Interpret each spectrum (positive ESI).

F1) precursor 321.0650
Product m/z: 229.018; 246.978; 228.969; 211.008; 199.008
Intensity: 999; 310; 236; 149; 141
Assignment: Reads as iron adduct ion (FeC15H18N2ONa+). This scan alone may not settle the call. Retention time: 129 s.

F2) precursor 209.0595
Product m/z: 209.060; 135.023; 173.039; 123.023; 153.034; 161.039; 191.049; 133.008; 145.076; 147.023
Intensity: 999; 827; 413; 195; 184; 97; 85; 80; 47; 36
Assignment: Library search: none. Candidate ion formulas, none certain: C14H9O2+ (73% of fragment height). Precursor loses H2O to 191.049, 2 H2O to 173.039. Retention time: 129 s.

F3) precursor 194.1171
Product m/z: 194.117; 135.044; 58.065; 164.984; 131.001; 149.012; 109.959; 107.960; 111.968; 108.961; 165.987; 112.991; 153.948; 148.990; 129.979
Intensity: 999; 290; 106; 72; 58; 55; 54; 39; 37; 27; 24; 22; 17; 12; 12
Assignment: Best ion formula, uncertain: C11H16NO2+. Retention time: 129 s.
Chance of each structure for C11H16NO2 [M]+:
0.30 (4-carboxyphenyl)methyl-trimethylazanium, C[N+](C)(C)Cc1ccc(C(=O)O)cc1
0.20 (3-carboxyphenyl)methyl-trimethylazanium, C[N+](C)(C)Cc1cccc(C(=O)O)c1
0.50 something else

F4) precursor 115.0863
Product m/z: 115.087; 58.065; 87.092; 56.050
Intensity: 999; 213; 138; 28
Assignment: Tentatively 1,3-Dimethyl-2-imidazolidinone, CN1CCN(C)C1=O (C5H10N2O, [M+H]+). Retention time: 132 s.
Chance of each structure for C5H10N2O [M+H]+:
0.68 1,3-Dimethyl-2-imidazolidinone, CN1CCN(C)C1=O
0.07 1-methylpiperazin-2-one, CN1CCNCC1=O
0.25 something else

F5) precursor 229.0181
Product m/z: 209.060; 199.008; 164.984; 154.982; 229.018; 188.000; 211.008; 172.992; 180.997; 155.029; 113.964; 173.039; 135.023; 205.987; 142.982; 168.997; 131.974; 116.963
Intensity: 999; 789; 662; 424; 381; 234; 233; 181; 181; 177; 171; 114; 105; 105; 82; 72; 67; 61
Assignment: Reads as iron adduct ion (FeC5H17O4S+). This scan alone may not settle the call. Retention time: 132 s.

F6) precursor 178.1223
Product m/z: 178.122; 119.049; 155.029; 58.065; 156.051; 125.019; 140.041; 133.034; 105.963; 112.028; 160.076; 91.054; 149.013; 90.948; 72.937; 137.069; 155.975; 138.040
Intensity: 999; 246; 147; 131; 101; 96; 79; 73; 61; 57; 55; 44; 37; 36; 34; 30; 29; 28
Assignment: Best ion formula, uncertain: C11H16NO+. Retention time: 133 s.

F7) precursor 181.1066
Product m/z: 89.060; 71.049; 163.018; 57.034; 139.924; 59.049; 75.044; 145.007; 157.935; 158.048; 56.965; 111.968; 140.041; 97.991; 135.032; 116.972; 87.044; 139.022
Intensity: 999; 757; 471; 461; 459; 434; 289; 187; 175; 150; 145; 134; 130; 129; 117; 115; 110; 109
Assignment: Likely formula C7H16O5 ([M+H]+, ion C7H17O5+). This scan alone may not settle the call. Retention time: 134 s.

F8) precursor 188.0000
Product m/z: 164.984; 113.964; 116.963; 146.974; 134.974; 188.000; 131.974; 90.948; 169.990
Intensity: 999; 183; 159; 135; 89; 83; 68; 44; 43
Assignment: Likely inorganic or metal-containing ion. Retention time: 134 s.

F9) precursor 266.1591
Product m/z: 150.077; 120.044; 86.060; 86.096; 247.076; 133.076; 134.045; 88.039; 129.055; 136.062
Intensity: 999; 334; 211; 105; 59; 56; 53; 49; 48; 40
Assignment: Best ion formula, uncertain: C11H24NO6+. This ion alone may not settle the call. Retention time: 135 s.

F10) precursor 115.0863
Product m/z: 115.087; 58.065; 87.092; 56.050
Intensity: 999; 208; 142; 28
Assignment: Peaks explained: 87.092 C4H11N2+, 58.065 C3H8N+, 56.050 C3H6N+. Tentatively 1,3-Dimethyl-2-imidazolidinone, CN1CCN(C)C1=O (C5H10N2O, [M+H]+). Retention time: 137 s.
Chance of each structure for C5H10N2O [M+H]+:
0.68 1,3-Dimethyl-2-imidazolidinone, CN1CCN(C)C1=O
0.07 1-methylpiperazin-2-one, CN1CCNCC1=O
0.25 something else

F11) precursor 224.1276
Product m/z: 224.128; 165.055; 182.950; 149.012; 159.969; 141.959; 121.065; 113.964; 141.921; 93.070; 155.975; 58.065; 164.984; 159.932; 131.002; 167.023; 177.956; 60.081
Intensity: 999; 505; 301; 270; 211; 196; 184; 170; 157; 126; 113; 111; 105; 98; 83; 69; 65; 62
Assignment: The ion is C12H18NO3+. This scan alone may not settle the call. Retention time: 137 s.

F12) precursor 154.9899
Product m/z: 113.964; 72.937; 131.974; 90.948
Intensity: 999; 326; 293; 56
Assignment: Likely inorganic or metal-containing ion. Retention time: 139 s.

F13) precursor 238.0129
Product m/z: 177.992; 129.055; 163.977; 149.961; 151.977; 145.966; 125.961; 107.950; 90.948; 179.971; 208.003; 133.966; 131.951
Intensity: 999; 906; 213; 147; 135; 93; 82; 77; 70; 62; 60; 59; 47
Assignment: Likely inorganic or metal-containing ion. Retention time: 139 s.

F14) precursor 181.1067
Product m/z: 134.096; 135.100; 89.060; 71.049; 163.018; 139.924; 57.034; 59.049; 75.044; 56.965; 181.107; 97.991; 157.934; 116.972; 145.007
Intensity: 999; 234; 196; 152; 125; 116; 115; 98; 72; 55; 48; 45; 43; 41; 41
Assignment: The ion is C7H17O5+. This scan alone may not settle the call. Some main peaks are unassigned, so the spectrum may be mixed. Retention time: 139 s.

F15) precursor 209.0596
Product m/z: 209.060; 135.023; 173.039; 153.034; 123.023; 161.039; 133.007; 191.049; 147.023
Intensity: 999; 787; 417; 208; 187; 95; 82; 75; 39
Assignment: Reads as calcium adduct ion (CaC8H13N2O2+). This scan alone may not settle the call. Retention time: 140 s.

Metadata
Source: Mandrillus sphinx
Acquired on: Q Exactive
Material: feces
Extract: 50% methanol
Method: LC-MS/MS, Q Exactive, DDA
Study: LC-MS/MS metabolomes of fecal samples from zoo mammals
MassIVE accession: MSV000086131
